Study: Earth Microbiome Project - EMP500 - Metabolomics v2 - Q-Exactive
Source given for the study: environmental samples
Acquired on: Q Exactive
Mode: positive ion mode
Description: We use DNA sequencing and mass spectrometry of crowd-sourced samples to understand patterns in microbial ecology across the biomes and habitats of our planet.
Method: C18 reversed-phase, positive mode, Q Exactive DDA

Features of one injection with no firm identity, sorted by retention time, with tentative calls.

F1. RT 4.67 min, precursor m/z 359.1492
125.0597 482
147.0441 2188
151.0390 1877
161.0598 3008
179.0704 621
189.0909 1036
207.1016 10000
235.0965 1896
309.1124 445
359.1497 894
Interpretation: Tentatively COc1cc(C(=O)C(C)C(C)C(=O)c2ccc(O)c(OC)c2)ccc1O or a related isomer (C20H22O6, [M+H]+).
Structure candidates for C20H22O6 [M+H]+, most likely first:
COc1cc(C(=O)C(C)C(C)C(=O)c2ccc(O)c(OC)c2)ccc1O (31%)
COc1cc(C(=O)C2COC(c3ccc(O)c(OC)c3)C2C)ccc1O (3%)
other (66%)
Fragment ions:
125.0597 = C7H9O2+
147.0441 = C9H7O2+
151.0390 = C8H7O3+
161.0598 = C10H9O2+
179.0704 = C10H11O3+
189.0909 = C12H13O2+
207.1016 = C12H15O3+
235.0965 = C13H15O4+
309.1124 = C19H17O4+
359.1497 = precursor

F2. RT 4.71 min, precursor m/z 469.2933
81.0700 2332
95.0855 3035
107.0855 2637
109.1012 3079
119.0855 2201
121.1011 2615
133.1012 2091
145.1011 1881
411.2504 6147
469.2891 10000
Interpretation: Fragments with one fitting formula: 119.0855 C9H11+, 109.1012 C8H13+, 107.0855 C8H11+, 95.0855 C7H11+, 81.0700 C6H9+.

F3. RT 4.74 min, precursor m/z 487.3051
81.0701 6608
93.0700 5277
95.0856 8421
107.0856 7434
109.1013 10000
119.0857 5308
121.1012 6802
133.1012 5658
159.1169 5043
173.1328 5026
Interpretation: Ion formula probably C29H43O6+.
Fragment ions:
81.0701 = C6H9+
93.0700 = C7H9+
95.0856 = C7H11+
107.0856 = C8H11+
109.1013 = C8H13+
119.0857 = C9H11+
159.1169 = C12H15+
173.1328 = C13H17+

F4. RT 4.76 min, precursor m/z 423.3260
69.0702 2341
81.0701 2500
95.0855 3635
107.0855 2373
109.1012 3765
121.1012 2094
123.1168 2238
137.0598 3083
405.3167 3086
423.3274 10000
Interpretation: Ion C29H43O2+, likely [M+H-2H2O]+ of C29H46O4; structure open.
Fragment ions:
69.0702 = C5H9+
81.0701 = C6H9+
95.0855 = C7H11+
107.0855 = C8H11+
109.1012 = C8H13+
123.1168 = C9H15+
137.0598 = C8H9O2+
423.3274 = precursor

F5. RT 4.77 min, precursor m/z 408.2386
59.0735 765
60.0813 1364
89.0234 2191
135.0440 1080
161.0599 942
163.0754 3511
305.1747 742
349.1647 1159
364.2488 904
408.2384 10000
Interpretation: Ion C22H34NO6+, likely [M]+ of C22H34NO6; structure open.
Fragment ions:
60.0813 = C3H10N+
89.0234 = C3H5O3+
135.0440 = C8H7O2+
161.0599 = C10H9O2+
163.0754 = C10H11O2+
305.1747 = C18H25O4+
349.1647 = C19H25O6+
364.2488 = C21H34NO4+
408.2384 = precursor

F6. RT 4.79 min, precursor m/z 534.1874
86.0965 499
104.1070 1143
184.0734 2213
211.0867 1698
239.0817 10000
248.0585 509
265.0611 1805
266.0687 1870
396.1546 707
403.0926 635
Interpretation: Tentative formulas, best first: C28H28N3O8+ (97% of fragment height). Fragments with one fitting formula: 104.1070 C5H14NO+.

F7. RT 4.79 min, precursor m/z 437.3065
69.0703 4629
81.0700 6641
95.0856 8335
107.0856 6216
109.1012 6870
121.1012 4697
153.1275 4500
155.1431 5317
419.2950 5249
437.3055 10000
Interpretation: Losses from the precursor: H2O to 419.2950. Fragments with one fitting formula: 155.1431 C10H19O+, 153.1275 C10H17O+, 109.1012 C8H13+, 107.0856 C8H11+, 95.0856 C7H11+, 81.0700 C6H9+, 69.0703 C5H9+.

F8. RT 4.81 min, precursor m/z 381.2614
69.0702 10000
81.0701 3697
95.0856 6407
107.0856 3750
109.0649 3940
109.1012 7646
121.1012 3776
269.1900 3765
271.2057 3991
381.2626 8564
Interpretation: Tentative formulas, best first: C20H38NaO5+ (96% of fragment height). Fragments with one fitting formula: 109.1012 C8H13+, 109.0649 C7H9O+, 107.0856 C8H11+, 95.0856 C7H11+, 81.0701 C6H9+, 69.0702 C5H9+.

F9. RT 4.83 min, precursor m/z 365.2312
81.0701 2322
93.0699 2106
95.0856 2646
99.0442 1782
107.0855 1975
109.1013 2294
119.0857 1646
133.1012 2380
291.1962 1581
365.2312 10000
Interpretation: Ion formula C21H33O5+; adduct and structure open. This scan alone may not settle the call.
Fragment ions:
81.0701 = C6H9+
93.0699 = C7H9+
95.0856 = C7H11+
99.0442 = C5H7O2+
107.0855 = C8H11+
109.1013 = C8H13+
119.0857 = C9H11+
291.1962 = C18H27O3+
365.2312 = precursor

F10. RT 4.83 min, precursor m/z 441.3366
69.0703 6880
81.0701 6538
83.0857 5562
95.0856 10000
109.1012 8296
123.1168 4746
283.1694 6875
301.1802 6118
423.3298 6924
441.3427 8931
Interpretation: Fragments with one fitting formula: 123.1168 C9H15+, 109.1012 C8H13+, 95.0856 C7H11+, 83.0857 C6H11+, 81.0701 C6H9+, 69.0703 C5H9+.

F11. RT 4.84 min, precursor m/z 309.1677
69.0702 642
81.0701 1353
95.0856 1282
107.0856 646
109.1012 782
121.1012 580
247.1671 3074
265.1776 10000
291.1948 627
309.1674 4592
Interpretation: Ion formula probably C15H26NaO5+.
Fragment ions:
69.0702 = C5H9+
81.0701 = C6H9+
95.0856 = C7H11+
107.0856 = C8H11+
109.1012 = C8H13+
247.1671 = C14H24NaO2+
265.1776 = C14H26NaO3+
309.1674 = precursor

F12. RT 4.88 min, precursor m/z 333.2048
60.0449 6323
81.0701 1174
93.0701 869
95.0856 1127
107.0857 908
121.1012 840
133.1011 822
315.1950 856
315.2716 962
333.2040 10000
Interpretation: Losses from the precursor: H2O to 315.1950. Fragments with one fitting formula: 107.0857 C8H11+, 95.0856 C7H11+, 93.0701 C7H9+, 81.0701 C6H9+, 60.0449 C2H6NO+.

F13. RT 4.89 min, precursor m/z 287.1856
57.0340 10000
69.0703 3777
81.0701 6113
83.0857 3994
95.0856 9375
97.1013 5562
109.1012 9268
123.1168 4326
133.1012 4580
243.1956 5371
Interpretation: Ion formula probably C15H27O5+.
Fragment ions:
57.0340 = C3H5O+
69.0703 = C5H9+
81.0701 = C6H9+
83.0857 = C6H11+
95.0856 = C7H11+
97.1013 = C7H13+
109.1012 = C8H13+
123.1168 = C9H15+
243.1956 = C14H27O3+

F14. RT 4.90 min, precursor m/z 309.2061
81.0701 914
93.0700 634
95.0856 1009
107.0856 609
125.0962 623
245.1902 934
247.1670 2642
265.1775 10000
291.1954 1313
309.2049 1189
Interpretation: Ion formula C18H29O4+; adduct and structure open. This scan alone may not settle the call.

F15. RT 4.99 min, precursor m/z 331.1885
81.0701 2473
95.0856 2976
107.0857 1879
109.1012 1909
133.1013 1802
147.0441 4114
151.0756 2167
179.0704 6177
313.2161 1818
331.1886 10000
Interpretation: Ion formula probably C18H28NaO4+. This ion alone may not settle the call.
Fragment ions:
81.0701 = C6H9+
95.0856 = C7H11+
107.0857 = C8H11+
109.1012 = C8H13+
147.0441 = C9H7O2+
151.0756 = C9H11O2+
179.0704 = C10H11O3+
331.1886 = precursor

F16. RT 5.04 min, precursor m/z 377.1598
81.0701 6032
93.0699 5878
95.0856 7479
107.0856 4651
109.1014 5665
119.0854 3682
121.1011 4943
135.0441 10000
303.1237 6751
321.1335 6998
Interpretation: Ion C20H25O7+, likely [M+H]+ of C20H24O7; structure open.
Fragment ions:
81.0701 = C6H9+
93.0699 = C7H9+
95.0856 = C7H11+
107.0856 = C8H11+
109.1014 = C8H13+
119.0854 = C9H11+
135.0441 = C8H7O2+
303.1237 = C17H19O5+
321.1335 = C17H21O6+

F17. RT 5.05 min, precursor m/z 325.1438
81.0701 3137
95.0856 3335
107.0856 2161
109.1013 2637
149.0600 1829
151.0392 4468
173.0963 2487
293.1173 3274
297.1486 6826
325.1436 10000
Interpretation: Ion formula probably C20H21O4+.
Fragment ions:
81.0701 = C6H9+
95.0856 = C7H11+
107.0856 = C8H11+
109.1013 = C8H13+
149.0600 = C9H9O2+
151.0392 = C8H7O3+
173.0963 = C12H13O+
293.1173 = C19H17O3+
297.1486 = C19H21O3+
325.1436 = precursor

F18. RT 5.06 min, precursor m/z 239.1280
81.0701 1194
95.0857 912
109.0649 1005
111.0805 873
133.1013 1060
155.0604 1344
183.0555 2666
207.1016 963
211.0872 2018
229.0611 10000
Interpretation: Ion formula C13H19O4+; adduct and structure open. This scan alone may not settle the call. Much of the strong signal is not assigned to this ion.

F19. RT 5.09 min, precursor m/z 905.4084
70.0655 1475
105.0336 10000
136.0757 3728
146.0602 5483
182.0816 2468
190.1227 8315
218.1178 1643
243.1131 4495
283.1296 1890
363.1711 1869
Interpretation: Fragments with one fitting formula: 136.0757 C8H10NO+, 70.0655 C4H8N+.

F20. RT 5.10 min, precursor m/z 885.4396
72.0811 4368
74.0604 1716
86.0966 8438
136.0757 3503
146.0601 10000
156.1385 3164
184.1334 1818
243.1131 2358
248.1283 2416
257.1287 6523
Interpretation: Fragments with one fitting formula: 156.1385 C9H18NO+, 136.0757 C8H10NO+, 86.0966 C5H12N+, 74.0604 C3H8NO+, 72.0811 C4H10N+.

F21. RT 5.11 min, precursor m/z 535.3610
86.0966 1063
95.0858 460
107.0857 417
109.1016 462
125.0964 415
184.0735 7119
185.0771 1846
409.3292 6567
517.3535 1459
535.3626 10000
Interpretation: Fragments with one fitting formula: 125.0964 C8H13O+, 109.1016 C8H13+, 107.0857 C8H11+, 95.0858 C7H11+, 86.0966 C5H12N+.

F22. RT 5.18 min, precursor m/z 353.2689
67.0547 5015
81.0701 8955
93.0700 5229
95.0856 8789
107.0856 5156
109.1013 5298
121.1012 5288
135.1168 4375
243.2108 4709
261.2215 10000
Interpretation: Tentatively the lipid MG 18:3 (C21H36O4, [M+H]+).
Fragment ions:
67.0547 = C5H7+
81.0701 = C6H9+
93.0700 = C7H9+
95.0856 = C7H11+
107.0856 = C8H11+
109.1013 = C8H13+
243.2108 = C18H27+
261.2215 = C18H29O+

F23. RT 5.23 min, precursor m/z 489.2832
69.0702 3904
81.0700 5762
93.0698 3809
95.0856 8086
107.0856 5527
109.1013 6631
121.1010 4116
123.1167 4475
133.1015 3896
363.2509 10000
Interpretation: Ion formula probably C28H41O7+. This ion alone may not settle the call.
Fragment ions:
69.0702 = C5H9+
81.0700 = C6H9+
93.0698 = C7H9+
95.0856 = C7H11+
107.0856 = C8H11+
109.1013 = C8H13+
123.1167 = C9H15+

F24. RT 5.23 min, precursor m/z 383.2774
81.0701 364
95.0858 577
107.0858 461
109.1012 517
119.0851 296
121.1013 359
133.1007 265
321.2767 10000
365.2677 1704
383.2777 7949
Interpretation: Tentative formulas, best first: C20H40NaO5+ (74% of fragment height). Losses from the precursor: H2O to 365.2677. Fragments with one fitting formula: 109.1012 C8H13+, 95.0858 C7H11+.

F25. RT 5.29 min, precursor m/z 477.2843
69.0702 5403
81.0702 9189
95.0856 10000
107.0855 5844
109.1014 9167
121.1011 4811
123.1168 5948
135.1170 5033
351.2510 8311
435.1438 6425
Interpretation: Fragments with one fitting formula: 123.1168 C9H15+, 109.1014 C8H13+, 107.0855 C8H11+, 95.0856 C7H11+, 81.0702 C6H9+, 69.0702 C5H9+.

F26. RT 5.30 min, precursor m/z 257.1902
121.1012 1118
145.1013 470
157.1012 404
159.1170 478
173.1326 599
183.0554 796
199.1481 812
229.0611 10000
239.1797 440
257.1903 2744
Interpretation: Ion formula C18H25O+; adduct and structure open. This scan alone may not settle the call.

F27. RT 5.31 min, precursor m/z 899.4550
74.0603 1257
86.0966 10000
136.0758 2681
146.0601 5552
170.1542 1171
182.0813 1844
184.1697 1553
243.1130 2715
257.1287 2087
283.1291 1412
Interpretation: Fragments with one fitting formula: 170.1542 C10H20NO+, 136.0758 C8H10NO+, 86.0966 C5H12N+, 74.0603 C3H8NO+.

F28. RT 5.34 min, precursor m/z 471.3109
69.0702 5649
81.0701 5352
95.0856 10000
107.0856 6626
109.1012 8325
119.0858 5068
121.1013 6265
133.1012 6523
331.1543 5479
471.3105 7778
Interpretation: Ion formula C29H43O5+; adduct and structure open. This scan alone may not settle the call.
Fragment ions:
69.0702 = C5H9+
81.0701 = C6H9+
95.0856 = C7H11+
107.0856 = C8H11+
109.1012 = C8H13+
119.0858 = C9H11+
331.1543 = C19H23O5+
471.3105 = precursor

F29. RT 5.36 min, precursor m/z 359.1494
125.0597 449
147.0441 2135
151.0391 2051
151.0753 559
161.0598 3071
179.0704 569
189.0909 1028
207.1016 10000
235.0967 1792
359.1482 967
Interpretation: Tentatively COc1cc(C(=O)C(C)C(C)C(=O)c2ccc(O)c(OC)c2)ccc1O or a related isomer (C20H22O6, [M+H]+).
Structure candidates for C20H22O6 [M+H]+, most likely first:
COc1cc(C(=O)C(C)C(C)C(=O)c2ccc(O)c(OC)c2)ccc1O (30%)
COc1cc(C(=O)C2COC(c3ccc(O)c(OC)c3)C2C)ccc1O (3%)
other (67%)
Fragment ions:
125.0597 = C7H9O2+
147.0441 = C9H7O2+
151.0391 = C8H7O3+
151.0753 = C9H11O2+
161.0598 = C10H9O2+
179.0704 = C10H11O3+
189.0909 = C12H13O2+
207.1016 = C12H15O3+
235.0967 = C13H15O4+
359.1482 = precursor

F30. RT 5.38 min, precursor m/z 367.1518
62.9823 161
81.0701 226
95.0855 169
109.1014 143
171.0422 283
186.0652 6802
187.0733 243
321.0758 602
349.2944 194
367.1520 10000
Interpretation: [M+Na]+ of C20H24O5; best candidate, uncertain: CC=Cc1ccc(OC(C)C(O)c2ccc(O)c(OC)c2)c(OC)c1.
Structure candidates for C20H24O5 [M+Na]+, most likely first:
CC=Cc1ccc(OC(C)C(O)c2ccc(O)c(OC)c2)c(OC)c1 (56%)
other (44%)
Fragment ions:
171.0422 = C9H8NaO2+
186.0652 = C10H11NaO2+•
367.1520 = precursor
